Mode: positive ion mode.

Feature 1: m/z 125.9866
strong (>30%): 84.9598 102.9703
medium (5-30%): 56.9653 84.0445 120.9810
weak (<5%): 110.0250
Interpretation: Reads as calcium adduct ion (CaC3H4NO2+). Estimated probability 0.65. RT = 2.0 min

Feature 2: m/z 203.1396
strong (>30%): 61.0401 87.0554 [C3H7N2O+ (loss of C6H12O2)] 114.1279 [C7H16N+ (loss of C2H3NO3)] 142.1228 [C8H16NO+ (loss of CH3NO2)] 189.0788 203.1390 [C9H19N2O3+ precursor]
medium (5-30%): 71.0858 [C5H11+ (loss of C4H8N2O3)] 84.0446 [C4H6NO+ (loss of C5H13NO2)] 84.0809 [C5H10N+ (loss of C4H9NO3)] 85.0398 [C3H5N2O+ (loss of C6H14O2)] 89.0346 [C2H5N2O2+ (loss of C7H14O)] 99.0806 [C6H11O+ (loss of C3H8N2O2)] 126.0552 [C6H8NO2+ (loss of C3H11NO)] 138.0553
Interpretation: C9H19N2O3+; most likely C9H18N2O3 as [M+H]+. No structure assigned. Estimated probability 0.80. RT = 2.0 min

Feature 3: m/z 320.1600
strong (>30%): 70.0654 [C4H8N+] 72.0811 [C4H10N+] 85.0397 [C3H5N2O+] 86.0965 [C5H12N+] 113.0711 [C5H9N2O+] 116.0707 [C5H10NO2+] 120.0810 [C8H10N+] 127.0868 [C6H11N2O+ (loss of C10H11NO3)] 177.1025 [C10H13N2O+ (loss of C6H9NO3)]
medium (5-30%): 110.0715 [C5H8N3+] 129.1024 [C6H13N2O+ (loss of C10H9NO3)] 155.0842 161.0743 285.1229 [C16H17N2O3+ (loss of H2O + NH3)]
Interpretation: C16H22N3O4+; most likely C16H21N3O4 as [M+H]+. No structure assigned. A better scan would help confirm this. Estimated probability 0.83. RT = 2.0 min.
Chance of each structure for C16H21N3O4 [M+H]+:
- Gly-Phe-Pro, NCC(=O)NC(Cc1ccccc1)C(=O)N1CCCC1C(=O)O: 27%
- Gly-Pro-Phe, NCC(=O)N1CCCC1C(=O)NC(Cc1ccccc1)C(=O)O: 12%
- none of these: 61%

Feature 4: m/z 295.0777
strong (>30%): 108.0114 [C2H6NO2S+ (loss of C8H13NO2S)] 126.0221 [C2H8NO3S+ (loss of C8H11NOS)] 212.0048 [C5H10NO4S2+ (loss of C5H9N)] 295.0774 [C10H19N2O4S2+ precursor]
medium (5-30%): 58.9954 [C2H3S+] 84.0808 [C5H10N+] 86.0965 [C5H12N+] 86.9900 [C3H3OS+] 142.0687 [C7H12NS+ (loss of C3H7NO4S)] 193.9943 [C5H8NO3S2+ (loss of C5H11NO)] 213.0076 214.0003 [C8H8NO2S2+ (loss of C2H11NO2)]
weak (<5%): 72.0810 [C4H10N+] 120.0809 [C8H10N+ (loss of C2H9NO4S2)]
Interpretation: C10H19N2O4S2+; most likely C10H18N2O4S2 as [M+H]+. No structure assigned. Estimated probability 0.81. RT = 2.1 min.
Chance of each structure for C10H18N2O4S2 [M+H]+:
- CCC(C)C1=NC(C(=O)NCCS(=O)(=O)O)CS1: 48%
- none of these: 52%

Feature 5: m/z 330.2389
strong (>30%): 72.0811 [C4H10N+] 86.0965 [C5H12N+] 185.1652 [C10H21N2O+ (loss of C6H11NO3)] 213.1600 [C11H21N2O2+ (loss of C5H11NO2)]
medium (5-30%): 70.0655 [C4H8N+] 87.0998 186.1687 214.1635 217.1548 [C10H21N2O3+ (loss of C6H11NO)] 231.1703 [C11H23N2O3+ (loss of C5H9NO)]
weak (<5%): 84.0809 136.0760 [C8H10NO+ (loss of C8H22N2O3)] 173.1288 254.1174
Interpretation: C16H32N3O4+; most likely C16H31N3O4 as [M+H]+. No structure assigned. Likely class: Polypeptides. Estimated probability 1.00. RT = 2.1 min.
Chance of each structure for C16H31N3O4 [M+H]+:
- Leu-Val-Val, CC(C)CC(N)C(=O)NC(C(=O)NC(C(=O)O)C(C)C)C(C)C: 11%
- Ile-Val-Val, CCC(C)C(N)C(=O)NC(C(=O)NC(C(=O)O)C(C)C)C(C)C: 5%
- Val-Ile-Val, CCC(C)C(NC(=O)C(N)C(C)C)C(=O)NC(C(=O)O)C(C)C: 5%
- Val-Leu-Val, CC(C)CC(NC(=O)C(N)C(C)C)C(=O)NC(C(=O)O)C(C)C: 3%
- none of these: 76%

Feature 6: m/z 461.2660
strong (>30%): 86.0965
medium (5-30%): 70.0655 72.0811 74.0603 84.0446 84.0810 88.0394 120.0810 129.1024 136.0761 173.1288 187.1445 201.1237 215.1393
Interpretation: Fragments with one fitting formula: 120.0810 C8H10N+, 88.0394 C3H6NO2+, 86.0965 C5H12N+, 84.0810 C5H10N+, 84.0446 C4H6NO+, 74.0603 C3H8NO+, 72.0811 C4H10N+, 70.0655 C4H8N+. Often a marker: 86.0965 (leucine or isoleucine immonium), 70.0655 (proline immonium); isomers are possible. Formula: undetermined. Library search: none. RT = 2.1 min

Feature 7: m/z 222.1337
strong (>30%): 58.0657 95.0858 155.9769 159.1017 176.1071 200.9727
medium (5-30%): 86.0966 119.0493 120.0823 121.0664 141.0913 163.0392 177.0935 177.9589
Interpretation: Tentative composition C9H20NO5+. The call may need more than this one scan. RT = 2.1 min

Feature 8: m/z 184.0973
strong (>30%): 124.0759 [C7H10NO+ (loss of C2H4O2)] 184.0971 [C9H14NO3+ precursor]
medium (5-30%): 84.9598 93.0699 [C7H9+ (loss of C2H5NO3)] 95.0856 [C7H11+ (loss of C2H3NO3)] 109.0649 [C7H9O+ (loss of C2H5NO2)] 110.0603 [C6H8NO+ (loss of C3H6O2)] 121.1014 125.0793 126.0551 [C6H8NO2+ (loss of C3H6O)] 138.0916 [C8H12NO+ (loss of CH2O2)] 166.0863 [C9H12NO2+ (loss of H2O)] 167.1091 174.0191
Interpretation: C9H14NO3+; most likely C9H13NO3 as [M+H]+. No structure assigned. Estimated probability 0.88. RT = 2.1 min.
Chance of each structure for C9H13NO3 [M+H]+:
- CC1(C)OC(=O)C2C(=O)NCCC21: 7%
- O=C(O)CC12CCCN1C(=O)CC2 (in silico): 4%
- none of these: 89%

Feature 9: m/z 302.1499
strong (>30%): 86.0965 [C5H12N+] 143.1181 [C7H15N2O+ (loss of C9H5NO2)] 159.0918 [C10H11N2+ (loss of C6H9NO3)] 285.1228 [C16H17N2O3+ (loss of NH3)]
medium (5-30%): 70.0654 [C4H8N+] 114.0551 [C5H8NO2+ (loss of C11H12N2O)] 116.0707 [C5H10NO2+ (loss of C11H10N2O)] 132.0811 [C9H10N+ (loss of C7H10N2O3)] 132.1022 [C6H14NO2+ (loss of C10H6N2O)] 144.0810 [C10H10N+ (loss of C6H10N2O3)] 160.0953 170.0602 [C11H8NO+ (loss of C5H12N2O2)] 171.1129 [C8H15N2O2+ (loss of C8H5NO)] 286.1266
Interpretation: Likely trp-pro, NC(Cc1c[nH]c2ccccc12)C(=O)N1CCCC1C(=O)O or a close isomer (C16H19N3O3, [M+H]+). Estimated probability 0.80. RT = 2.2 min.
Chance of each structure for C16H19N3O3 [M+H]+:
- trp-pro, NC(Cc1c[nH]c2ccccc12)C(=O)N1CCCC1C(=O)O: 80%
- none of these: 20%

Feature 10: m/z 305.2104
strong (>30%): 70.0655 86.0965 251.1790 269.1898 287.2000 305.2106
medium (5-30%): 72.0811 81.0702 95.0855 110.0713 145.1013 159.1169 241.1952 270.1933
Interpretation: Losses from the precursor: H2O to 287.2000, 2 H2O to 269.1898, 3 H2O to 251.1790, CH2O2 + H2O to 241.1952. Fragments with one fitting formula: 159.1169 C12H15+, 145.1013 C11H13+, 95.0855 C7H11+, 86.0965 C5H12N+, 81.0702 C6H9+, 72.0811 C4H10N+, 70.0655 C4H8N+. Often a marker: 86.0965 (leucine or isoleucine immonium), 70.0655 (proline immonium); isomers are possible. Formula: undetermined. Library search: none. RT = 2.2 min

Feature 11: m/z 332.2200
strong (>30%): 86.0965 [C5H12N+] 173.1287 [C8H17N2O2+ (loss of C7H13NO3)]
medium (5-30%): 60.0448 [C2H6NO+] 70.0655 [C4H8N+] 72.0811 [C4H10N+] 87.0554 [C3H7N2O+] 120.0809 [C8H10N+] 128.1072 [C7H14NO+] 174.1323 201.1238 [C9H17N2O3+ (loss of C6H13NO2)]
weak (<5%): 87.0998 116.0708 132.1022 234.1484
Interpretation: Tentatively Ser-Ile-Leu, CCC(C)C(NC(=O)C(N)CO)C(=O)NC(CC(C)C)C(=O)O or a related isomer (C15H29N3O5, [M+H]+). Likely class: Carboxylic acids and derivatives. Estimated probability 0.51. RT = 2.2 min

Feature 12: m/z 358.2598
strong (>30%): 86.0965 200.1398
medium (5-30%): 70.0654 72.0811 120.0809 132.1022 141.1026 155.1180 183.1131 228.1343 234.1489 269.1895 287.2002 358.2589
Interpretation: Fragments with one fitting formula: 120.0809 C8H10N+, 86.0965 C5H12N+, 72.0811 C4H10N+, 70.0654 C4H8N+. Often a marker: 86.0965 (leucine or isoleucine immonium), 70.0654 (proline immonium); isomers are possible. Formula candidates: C19H36NO5+ (score 0.25, explains 65%). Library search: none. RT = 2.2 min

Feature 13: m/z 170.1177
strong (>30%): 72.0447 [C3H6NO+ (loss of C6H10O)] 83.0857 [C6H11+ (loss of C3H5NO2)] 86.0966 [C5H12N+ (loss of C4H4O2)] 89.0710 95.0856 [C7H11+ (loss of C2H5NO2)] 110.0602 [C6H8NO+ (loss of C3H8O)] 110.0966 [C7H12N+ (loss of C2H4O2)] 125.0964 [C8H13O+ (loss of CH3NO)] 138.0916 [C8H12NO+ (loss of CH4O)] 148.9772 170.1177 [C9H16NO2+ precursor]
medium (5-30%): 69.0702 [C5H9+ (loss of C4H7NO2)] 111.0805 [C7H11O+ (loss of C2H5NO)] 140.1071 [C8H14NO+ (loss of CH2O)]
Interpretation: Tentative composition C9H16NO2+. Estimated probability 0.50. RT = 2.2 min

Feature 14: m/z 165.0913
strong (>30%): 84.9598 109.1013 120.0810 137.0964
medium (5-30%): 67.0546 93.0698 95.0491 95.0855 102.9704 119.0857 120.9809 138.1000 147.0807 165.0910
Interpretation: Losses from the precursor: H2O to 147.0807, CO to 137.0964, CH2O2 to 119.0857. Fragments with one fitting formula: 120.0810 C8H10N+, 119.0857 C9H11+, 109.1013 C8H13+, 95.0855 C7H11+, 93.0698 C7H9+, 67.0546 C5H7+. Often a marker: 120.0810 (phenylalanine immonium); isomers are possible. Formula: undetermined. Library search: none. RT = 2.2 min

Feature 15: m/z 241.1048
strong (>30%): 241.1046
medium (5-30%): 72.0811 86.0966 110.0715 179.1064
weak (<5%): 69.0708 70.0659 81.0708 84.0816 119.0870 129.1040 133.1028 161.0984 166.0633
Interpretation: Fragments with one fitting formula: 86.0966 C5H12N+, 81.0708 C6H9+, 72.0811 C4H10N+, 69.0708 C5H9+. Often a marker: 86.0966 (leucine or isoleucine immonium); isomers are possible. Formula: undetermined. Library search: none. RT = 2.3 min

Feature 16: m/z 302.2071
strong (>30%): 86.0965 [C5H12N+] 143.1181 [C7H15N2O+ (loss of C7H13NO3)]
medium (5-30%): 75.0555 [C2H7N2O+] 87.0997 120.0809 [C8H10N+ (loss of C6H18N2O4)] 132.1022 [C6H14NO2+ (loss of C8H14N2O2)] 144.1218 171.1129 [C8H15N2O2+ (loss of C6H13NO2)]
weak (<5%): 69.0702 70.0654 129.1024 [C6H13N2O+ (loss of C8H15NO3)] 172.1165 189.1236 [C8H17N2O3+ (loss of C6H11NO)]
Interpretation: Tentatively Gly-Leu-Ile, CCC(C)C(NC(=O)C(CC(C)C)NC(=O)CN)C(=O)O or a related isomer (C14H27N3O4, [M+H]+). Estimated probability 0.50. RT = 2.3 min.
Chance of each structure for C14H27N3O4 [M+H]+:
- Gly-Ile-Ile, CCC(C)C(NC(=O)C(NC(=O)CN)C(C)CC)C(=O)O: 17%
- Gly-Leu-Ile, CCC(C)C(NC(=O)C(CC(C)C)NC(=O)CN)C(=O)O: 5%
- Gly-Ile-Leu, CCC(C)C(NC(=O)CN)C(=O)NC(CC(C)C)C(=O)O: 4%
- none of these: 74%

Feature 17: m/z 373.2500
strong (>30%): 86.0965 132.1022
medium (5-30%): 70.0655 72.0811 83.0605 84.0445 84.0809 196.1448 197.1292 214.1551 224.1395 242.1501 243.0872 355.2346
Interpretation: Fragments with one fitting formula: 86.0965 C5H12N+, 84.0809 C5H10N+, 84.0445 C4H6NO+, 83.0605 C4H7N2+, 72.0811 C4H10N+, 70.0655 C4H8N+. Often a marker: 86.0965 (leucine or isoleucine immonium); isomers are possible. Formula candidates: C22H33N2O3+ (score 0.13, explains 84%). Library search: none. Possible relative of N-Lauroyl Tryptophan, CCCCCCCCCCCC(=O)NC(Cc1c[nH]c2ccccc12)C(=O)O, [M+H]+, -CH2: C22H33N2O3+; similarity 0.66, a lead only. RT = 2.3 min

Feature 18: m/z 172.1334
strong (>30%): 67.0545 [C5H7+ (loss of C4H11NO2)] 71.0858 [C5H11+ (loss of C4H7NO2)] 72.0447 [C3H6NO+ (loss of C6H12O)] 76.0395 [C2H6NO2+ (loss of C7H12)] 86.0965 [C5H12N+ (loss of C4H6O2)] 89.0710 109.1013 [C8H13+ (loss of CH5NO2)] 122.0195 148.9772 150.0143 154.1228 [C9H16NO+ (loss of H2O)] 172.1332 [C9H18NO2+ precursor]
medium (5-30%): 56.0500 [C3H6N+ (loss of C6H12O2)] 99.0815 [C6H11O+ (loss of C3H7NO)]
Interpretation: C9H18NO2+; most likely C9H17NO2 as [M+H]+. No structure assigned. Estimated probability 0.77. RT = 2.3 min.
Chance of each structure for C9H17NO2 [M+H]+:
- gabapentin, NCC1(CC(=O)O)CCCCC1: 33%
- none of these: 67%

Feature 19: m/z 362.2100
strong (>30%): 70.0655 [C4H8N+] 72.0811 [C4H10N+] 86.0965 [C5H12N+] 120.0810 [C8H10N+] 215.1392 [C10H19N2O3+ (loss of C9H9NO)]
medium (5-30%): 104.0528 116.0707 [C5H10NO2+] 129.1025 [C6H13N2O+] 169.1336 [C9H17N2O+ (loss of C10H11NO3)] 188.0708 [C11H10NO2+ (loss of C8H18N2O2)] 217.1359 245.1307 263.1394 [C14H19N2O3+ (loss of C5H9NO)] 362.2078 [C19H28N3O4+ precursor]
Interpretation: C19H28N3O4+; most likely C19H27N3O4 as [M+H]+. No structure assigned. Estimated probability 0.81. RT = 2.3 min.
Chance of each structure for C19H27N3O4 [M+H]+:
- Pro-Phe-Val, CC(C)C(NC(=O)C(Cc1ccccc1)NC(=O)C1CCCN1)C(=O)O: 9%
- Phe-Pro-Val, CC(C)C(NC(=O)C1CCCN1C(=O)C(N)Cc1ccccc1)C(=O)O: 3%
- none of these: 88%

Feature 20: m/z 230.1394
strong (>30%): 99.0805 [C6H11O+ (loss of C5H9NO3)]
medium (5-30%): 70.0661 [C4H8N+ (loss of C7H12O4)] 72.0811 [C4H10N+ (loss of C7H10O4)] 76.0395 [C2H6NO2+ (loss of C9H14O2)] 81.0700 [C6H9+ (loss of C5H11NO4)] 86.0966 [C5H12N+ (loss of C6H8O4)] 100.0849 109.1014 [C8H13+ (loss of C3H7NO4)] 156.0658 [C7H10NO3+ (loss of C4H10O)] 185.0986 194.1149 212.1284 [C11H18NO3+ (loss of H2O)] 216.1094 230.1386 [C11H20NO4+ precursor]
Interpretation: C11H20NO4+; most likely C11H19NO4 as [M+H]+. No structure assigned. Likely class: Carboxylic acids and derivatives. Estimated probability 0.87. RT = 2.4 min

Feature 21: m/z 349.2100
strong (>30%): 70.0655 [C4H8N+] 72.0811 [C4H10N+] 86.0965 [C5H12N+] 120.0810 [C8H10N+]
medium (5-30%): 84.0808 [C5H10N+] 105.0702 [C8H9+] 119.0857 [C9H11+] 136.0759 [C8H10NO+] 145.1014 [C11H13+] 267.1741 285.1847 331.1944 331.2321 349.2061 [C17H30N2NaO4+ precursor]
Interpretation: Tentative composition C17H30N2NaO4+. Another ion of the same compound would help confirm this. Estimated probability 0.58. RT = 2.4 min

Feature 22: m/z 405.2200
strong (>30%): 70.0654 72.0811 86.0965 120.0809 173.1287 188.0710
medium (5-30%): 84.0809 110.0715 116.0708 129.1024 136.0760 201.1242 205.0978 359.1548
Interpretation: Fragments with one fitting formula: 120.0809 C8H10N+, 116.0708 C5H10NO2+, 86.0965 C5H12N+, 84.0809 C5H10N+, 72.0811 C4H10N+, 70.0654 C4H8N+. Often a marker: 120.0809 (phenylalanine immonium), 86.0965 (leucine or isoleucine immonium), 84.0809 (lysine or pipecolate immonium); isomers are possible. Formula candidates: C22H33N2O3S+ (score 0.25, explains 92%). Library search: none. RT = 2.4 min

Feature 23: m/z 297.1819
strong (>30%): 139.0506 [C6H7N2O2+ (loss of C9H18O2)] 297.1819 [C15H25N2O4+ precursor]
medium (5-30%): 81.0701 [C6H9+] 86.0965 [C5H12N+] 121.0398 [C6H5N2O+ (loss of C9H20O3)] 140.0544
weak (<5%): 69.0701 70.0655 71.0494 71.0858 99.0805 110.0715 120.0810 141.1278 [C9H17O+ (loss of C6H8N2O3)]
Interpretation: Tentative composition C15H25N2O4+. A better scan would help confirm this. Estimated probability 0.70. RT = 2.4 min

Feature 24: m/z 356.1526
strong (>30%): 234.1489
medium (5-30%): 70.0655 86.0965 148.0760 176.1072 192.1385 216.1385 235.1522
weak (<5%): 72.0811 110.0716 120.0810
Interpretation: Fragments with one fitting formula: 86.0965 C5H12N+, 70.0655 C4H8N+. Often a marker: 86.0965 (leucine or isoleucine immonium); isomers are possible. Formula candidates: C17H26NO5S+ (score 0.43, explains 93%). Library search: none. RT = 2.4 min

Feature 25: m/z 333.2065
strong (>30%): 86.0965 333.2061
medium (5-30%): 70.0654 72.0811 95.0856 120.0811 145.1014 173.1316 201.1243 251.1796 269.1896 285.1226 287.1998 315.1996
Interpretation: Losses from the precursor: CH2O2 to 287.1998, CH2O2 + H2O to 269.1896. Fragments with one fitting formula: 145.1014 C11H13+, 120.0811 C8H10N+, 95.0856 C7H11+, 86.0965 C5H12N+, 72.0811 C4H10N+, 70.0654 C4H8N+. Often a marker: 120.0811 (phenylalanine immonium), 86.0965 (leucine or isoleucine immonium), 70.0654 (proline immonium); isomers are possible. Formula: undetermined. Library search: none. RT = 2.4 min

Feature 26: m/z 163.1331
strong (>30%): 73.0651 [C4H9O+ (piece *CCOCC)] 136.0761
medium (5-30%): 74.0685 89.0597 [C4H9O2+ (piece *OCCOCC)] 116.9663 117.0912 [C6H13O2+ (loss of C2H6O)] 139.9825
weak (<5%): 80.9459 91.0544 119.0870 137.0798 140.9848 141.9805 147.0446
Interpretation: [M+H]+ of C8H18O3, probably Diethylene glycol diethyl ether, CCOCCOCCOCC. Estimated probability 0.72. RT = 2.4 min.
Chance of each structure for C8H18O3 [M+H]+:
- Diethylene glycol diethyl ether, CCOCCOCCOCC: 72%
- none of these: 28%

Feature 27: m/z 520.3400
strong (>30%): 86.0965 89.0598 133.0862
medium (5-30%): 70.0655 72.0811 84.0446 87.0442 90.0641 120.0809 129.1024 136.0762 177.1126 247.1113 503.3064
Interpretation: Fragments with one fitting formula: 120.0809 C8H10N+, 89.0598 C4H9O2+, 87.0442 C4H7O2+, 86.0965 C5H12N+, 84.0446 C4H6NO+, 72.0811 C4H10N+, 70.0655 C4H8N+. Often a marker: 89.0598 (polyethylene glycol unit), 86.0965 (leucine or isoleucine immonium), 70.0655 (proline immonium); isomers are possible. Formula: undetermined. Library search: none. RT = 2.4 min

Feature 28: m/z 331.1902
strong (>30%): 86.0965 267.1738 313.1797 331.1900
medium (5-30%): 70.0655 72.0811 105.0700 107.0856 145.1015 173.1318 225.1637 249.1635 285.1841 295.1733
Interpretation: Losses from the precursor: H2O to 313.1797, CH2O2 to 285.1841, CH2O2 + H2O to 267.1738. Fragments with one fitting formula: 145.1015 C11H13+, 107.0856 C8H11+, 105.0700 C8H9+, 86.0965 C5H12N+, 72.0811 C4H10N+, 70.0655 C4H8N+. Often a marker: 86.0965 (leucine or isoleucine immonium), 70.0655 (proline immonium); isomers are possible. Formula: undetermined. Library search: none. RT = 2.4 min

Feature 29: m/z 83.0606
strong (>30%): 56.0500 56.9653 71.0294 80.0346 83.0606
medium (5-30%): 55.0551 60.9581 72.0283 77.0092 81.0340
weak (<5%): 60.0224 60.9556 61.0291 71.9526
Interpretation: Composition C4H7N2+; not identified further. A better scan would help confirm this. Some main peaks are unassigned, so the spectrum may be mixed. RT = 2.4 min

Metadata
Sample origin: Mus musculus
Acquired on: Q Exactive
Preparation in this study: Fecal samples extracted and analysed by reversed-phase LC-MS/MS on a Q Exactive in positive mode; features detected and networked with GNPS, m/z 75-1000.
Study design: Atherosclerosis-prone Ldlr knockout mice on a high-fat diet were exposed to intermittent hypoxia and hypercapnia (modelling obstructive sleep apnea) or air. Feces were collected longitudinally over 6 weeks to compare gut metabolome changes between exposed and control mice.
Genotype: Ldlr knockout
Material: feces
Health: healthy
Method: RPLC positive mode Q Exactive
Medium: high-fat diet
Time: age 10.5 weeks
Treatment: air (control)
Project: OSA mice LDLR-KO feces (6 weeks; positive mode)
